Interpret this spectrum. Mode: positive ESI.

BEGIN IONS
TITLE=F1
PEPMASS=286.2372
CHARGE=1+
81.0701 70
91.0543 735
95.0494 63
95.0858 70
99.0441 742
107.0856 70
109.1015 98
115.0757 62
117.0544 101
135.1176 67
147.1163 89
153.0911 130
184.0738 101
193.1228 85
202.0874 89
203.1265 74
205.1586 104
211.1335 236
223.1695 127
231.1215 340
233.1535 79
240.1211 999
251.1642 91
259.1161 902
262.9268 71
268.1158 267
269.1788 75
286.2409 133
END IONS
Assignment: Ion formula probably C16H32NO3+. This scan alone may not settle the call. It comes off at 7.7 min.

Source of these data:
Organism or sample type: Pseudo-nitzschia subpacifica
Instrument: Q-Exactive
Preparation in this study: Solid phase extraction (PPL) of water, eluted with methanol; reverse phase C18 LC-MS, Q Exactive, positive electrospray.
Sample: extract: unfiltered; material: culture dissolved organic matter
Study: Pseudonitzschia Metabolomes
